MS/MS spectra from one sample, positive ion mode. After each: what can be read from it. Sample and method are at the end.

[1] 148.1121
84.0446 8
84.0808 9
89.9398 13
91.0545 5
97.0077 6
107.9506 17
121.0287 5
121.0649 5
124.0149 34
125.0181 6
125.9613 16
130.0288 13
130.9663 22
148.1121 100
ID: The ion is C10H14N+. Possibly formed in the source. Much of the strong signal is not assigned to this ion. Eluted at 0.6 min.

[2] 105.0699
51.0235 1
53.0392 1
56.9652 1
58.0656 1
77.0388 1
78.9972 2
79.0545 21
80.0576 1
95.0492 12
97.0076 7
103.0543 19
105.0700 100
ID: The ion is C8H9+. Eluted at 0.6 min.

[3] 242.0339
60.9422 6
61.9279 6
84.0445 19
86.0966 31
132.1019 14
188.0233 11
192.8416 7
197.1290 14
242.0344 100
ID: By mass alone: 86.0966 C5H12N+, 84.0445 C4H6NO+. No confident formula. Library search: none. Eluted at 0.6 min.

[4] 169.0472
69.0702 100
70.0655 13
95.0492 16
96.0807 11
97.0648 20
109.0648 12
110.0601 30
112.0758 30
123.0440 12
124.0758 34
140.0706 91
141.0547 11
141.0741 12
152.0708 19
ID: By mass alone: 97.0648 C6H9O+, 69.0702 C5H9+. No confident formula. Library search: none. Eluted at 0.7 min.

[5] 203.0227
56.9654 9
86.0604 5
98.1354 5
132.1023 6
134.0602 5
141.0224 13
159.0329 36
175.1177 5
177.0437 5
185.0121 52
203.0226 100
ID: Likely calcium adduct ion: CaC6H11O5+. (p = 0.80). Eluted at 0.7 min.

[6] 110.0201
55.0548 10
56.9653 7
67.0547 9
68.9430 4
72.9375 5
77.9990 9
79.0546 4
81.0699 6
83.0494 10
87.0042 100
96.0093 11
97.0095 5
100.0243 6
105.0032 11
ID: Likely magnesium adduct ion: MgC2H4N3O+. A better scan would help confirm this. (p = 0.89). Eluted at 0.7 min.

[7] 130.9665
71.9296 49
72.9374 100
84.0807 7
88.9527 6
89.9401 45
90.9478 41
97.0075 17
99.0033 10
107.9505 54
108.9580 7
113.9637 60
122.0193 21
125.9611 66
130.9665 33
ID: Likely inorganic or metal-containing ion. (p = 0.80). Eluted at 0.7 min.

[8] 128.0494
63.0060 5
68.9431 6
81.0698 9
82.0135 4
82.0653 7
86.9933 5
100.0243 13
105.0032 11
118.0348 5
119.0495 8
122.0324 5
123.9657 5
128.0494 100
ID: The ion is C9H6N+. Another ion of the same compound would help confirm this. Eluted at 1.0 min.

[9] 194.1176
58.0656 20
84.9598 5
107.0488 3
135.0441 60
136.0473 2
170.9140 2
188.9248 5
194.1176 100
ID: Tentatively (4-carboxyphenyl)methyl-trimethylazanium, C[N+](C)(C)Cc1ccc(C(=O)O)cc1 (C11H16NO2, [M]+). (p = 0.56). Eluted at 1.1 min.
Annotated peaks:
  194.1176 = C11H16NO2+ (precursor)
  135.0441 = C8H7O2+ (C3H9N lost)
  107.0488 = C7H7O+ (C4H9NO lost)
  58.0656 = C3H8N+ (C8H8O2 lost)
Possible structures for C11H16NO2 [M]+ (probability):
  (4-carboxyphenyl)methyl-trimethylazanium, C[N+](C)(C)Cc1ccc(C(=O)O)cc1 (0.56)
  (3-carboxyphenyl)methyl-trimethylazanium, C[N+](C)(C)Cc1cccc(C(=O)O)c1 (0.06)
  other (0.38)

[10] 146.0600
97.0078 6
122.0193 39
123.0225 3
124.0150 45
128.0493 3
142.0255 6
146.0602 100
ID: The ion is C9H8NO+. Eluted at 1.1 min.

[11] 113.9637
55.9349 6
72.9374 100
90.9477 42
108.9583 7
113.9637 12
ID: Likely inorganic or metal-containing ion. (p = 0.80). Eluted at 1.1 min.

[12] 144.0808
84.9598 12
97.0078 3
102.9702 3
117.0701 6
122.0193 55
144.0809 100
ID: Ion formula probably C10H10N+. Possibly formed in the source. Eluted at 1.1 min.

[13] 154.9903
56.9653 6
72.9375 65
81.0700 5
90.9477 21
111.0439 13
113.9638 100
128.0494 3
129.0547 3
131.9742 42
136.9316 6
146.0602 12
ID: Likely inorganic or metal-containing ion. (p = 0.80). Eluted at 1.1 min.

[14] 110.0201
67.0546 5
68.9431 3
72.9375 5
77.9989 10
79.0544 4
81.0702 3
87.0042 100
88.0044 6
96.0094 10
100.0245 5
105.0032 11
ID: Likely magnesium adduct ion: MgC2H4N3O+. A better scan would help confirm this. (p = 0.89). Eluted at 1.2 min.

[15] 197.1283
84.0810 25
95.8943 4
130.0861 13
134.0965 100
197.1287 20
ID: Likely alpha-Amino-1H-pyrrole-1-hexanoic acid, NC(CCCCn1cccc1)C(=O)O (C10H16N2O2, [M+H]+). Class: Carboxylic acids and derivatives. (p = 0.72). Eluted at 1.2 min.
Annotated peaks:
  197.1287 = C10H17N2O2+ (precursor)
  134.0965 = C9H12N+ (CH5NO2 lost)
  130.0861 = C6H12NO2+ (C4H5N lost)
  84.0810 = C5H10N+ (C5H7NO2 lost)
Possible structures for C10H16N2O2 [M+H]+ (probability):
  alpha-Amino-1H-pyrrole-1-hexanoic acid, NC(CCCCn1cccc1)C(=O)O (0.72)
  other (0.28)

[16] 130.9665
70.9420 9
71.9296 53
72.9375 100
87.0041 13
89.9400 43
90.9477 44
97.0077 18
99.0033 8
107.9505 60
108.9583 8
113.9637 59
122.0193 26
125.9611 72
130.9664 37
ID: Likely inorganic or metal-containing ion. (p = 0.80). Eluted at 1.2 min.

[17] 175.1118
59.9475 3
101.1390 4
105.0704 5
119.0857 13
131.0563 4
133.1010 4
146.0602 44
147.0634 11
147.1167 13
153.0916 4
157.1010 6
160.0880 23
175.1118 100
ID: The ion is C12H15O+. (p = 0.99). Eluted at 1.4 min.
Annotated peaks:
  175.1118 = C12H15O+ (precursor)
  160.0880 = C11H12O+•
  157.1010 = C12H13+ (H2O lost)
  147.1167 = C11H15+ (CO lost)
  133.1010 = C10H13+ (C2H2O lost)
  119.0857 = C9H11+ (C3H4O lost)
  105.0704 = C8H9+ (C4H6O lost)

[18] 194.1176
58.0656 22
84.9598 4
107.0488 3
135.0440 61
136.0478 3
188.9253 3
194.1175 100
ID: Tentatively (4-carboxyphenyl)methyl-trimethylazanium, C[N+](C)(C)Cc1ccc(C(=O)O)cc1 (C11H16NO2, [M]+). (p = 0.57). Eluted at 1.6 min.
Annotated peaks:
  194.1175 = C11H16NO2+ (precursor)
  135.0440 = C8H7O2+ (C3H9N lost)
  107.0488 = C7H7O+ (C4H9NO lost)
  58.0656 = C3H8N+ (C8H8O2 lost)
Possible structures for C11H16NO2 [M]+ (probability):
  (4-carboxyphenyl)methyl-trimethylazanium, C[N+](C)(C)Cc1ccc(C(=O)O)cc1 (0.57)
  (3-carboxyphenyl)methyl-trimethylazanium, C[N+](C)(C)Cc1cccc(C(=O)O)c1 (0.06)
  other (0.37)

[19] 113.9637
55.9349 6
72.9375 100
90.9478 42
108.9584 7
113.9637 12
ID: Likely inorganic or metal-containing ion. (p = 0.80). Eluted at 1.6 min.

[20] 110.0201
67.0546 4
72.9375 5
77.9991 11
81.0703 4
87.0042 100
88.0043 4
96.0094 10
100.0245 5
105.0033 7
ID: Likely magnesium adduct ion: MgC2H4N3O+. A better scan would help confirm this. (p = 0.89). Eluted at 1.7 min.

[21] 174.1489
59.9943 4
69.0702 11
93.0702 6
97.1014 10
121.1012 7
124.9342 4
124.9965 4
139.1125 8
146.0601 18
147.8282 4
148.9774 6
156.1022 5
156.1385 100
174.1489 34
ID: Tentatively 9-aminononanoic acid, NCCCCCCCCC(=O)O (C9H19NO2, [M+H]+). (p = 0.65). Eluted at 1.7 min.
Annotated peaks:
  174.1489 = C9H20NO2+ (precursor)
  156.1385 = C9H18NO+ (H2O lost)
  139.1125 = C9H15O+ (H2O + NH3 lost)
  121.1012 = C9H13+ (2 H2O + NH3 lost)
  97.1014 = C7H13+ (C2H7NO2 lost)
  93.0702 = C7H9+ (C2H11NO2 lost)
  69.0702 = C5H9+ (C4H11NO2 lost)
Possible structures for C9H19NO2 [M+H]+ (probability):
  9-aminononanoic acid, NCCCCCCCCC(=O)O (0.65)
  other (0.35)

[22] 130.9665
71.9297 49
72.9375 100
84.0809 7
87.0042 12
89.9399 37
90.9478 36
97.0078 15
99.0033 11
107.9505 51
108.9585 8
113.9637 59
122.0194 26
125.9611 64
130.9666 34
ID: Likely inorganic or metal-containing ion. (p = 0.80). Eluted at 1.8 min.

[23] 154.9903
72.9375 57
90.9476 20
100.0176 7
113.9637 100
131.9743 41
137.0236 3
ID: Likely inorganic or metal-containing ion. (p = 0.80). Eluted at 1.8 min.

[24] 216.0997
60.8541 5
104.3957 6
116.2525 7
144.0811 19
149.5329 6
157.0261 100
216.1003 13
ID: Likely formula C11H15NO2 ([M+Na]+, ion C11H15NNaO2+). (p = 0.74). Eluted at 1.8 min.
Annotated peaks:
  216.1003 = C11H15NNaO2+ (precursor)
  157.0261 = C8H6NaO2+ (C3H9N lost)
  144.0811 = C10H10N+ (CH5NaO2 lost)

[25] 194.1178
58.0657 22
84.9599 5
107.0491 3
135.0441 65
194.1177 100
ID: Tentatively (4-carboxyphenyl)methyl-trimethylazanium, C[N+](C)(C)Cc1ccc(C(=O)O)cc1 (C11H16NO2, [M]+). (p = 0.57). Eluted at 2.1 min.
Annotated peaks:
  194.1177 = C11H16NO2+ (precursor)
  135.0441 = C8H7O2+ (C3H9N lost)
  107.0491 = C7H7O+ (C4H9NO lost)
  58.0657 = C3H8N+ (C8H8O2 lost)
Possible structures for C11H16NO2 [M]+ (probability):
  (4-carboxyphenyl)methyl-trimethylazanium, C[N+](C)(C)Cc1ccc(C(=O)O)cc1 (0.57)
  (3-carboxyphenyl)methyl-trimethylazanium, C[N+](C)(C)Cc1cccc(C(=O)O)c1 (0.06)
  other (0.37)

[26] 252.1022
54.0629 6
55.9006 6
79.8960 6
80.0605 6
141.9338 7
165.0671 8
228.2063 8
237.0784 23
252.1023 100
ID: Ion formula probably C16H14NO2+. A better scan would help confirm this. Eluted at 2.1 min.

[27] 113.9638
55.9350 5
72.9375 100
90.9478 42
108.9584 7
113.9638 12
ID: Likely inorganic or metal-containing ion. (p = 0.80). Eluted at 2.1 min.

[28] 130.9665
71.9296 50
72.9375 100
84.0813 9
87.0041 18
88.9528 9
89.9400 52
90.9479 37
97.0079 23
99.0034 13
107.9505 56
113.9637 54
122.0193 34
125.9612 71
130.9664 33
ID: Likely inorganic or metal-containing ion. (p = 0.80). Eluted at 2.3 min.

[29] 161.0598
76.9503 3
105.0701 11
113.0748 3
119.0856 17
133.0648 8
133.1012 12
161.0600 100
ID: The ion is C10H9O2+. Eluted at 2.3 min.

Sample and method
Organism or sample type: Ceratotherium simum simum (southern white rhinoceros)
MS platform: Q Exactive
Sample: setting: zoo; method: C18 reverse phase, positive ESI, Q Exactive; sex: female; extract: methanol-water (1:1); health: healthy; latitude and longitude as deposited: 32.88 N, 117.23 W; material: feces
Project: SD Zoo - Rhino fecal samples 2019
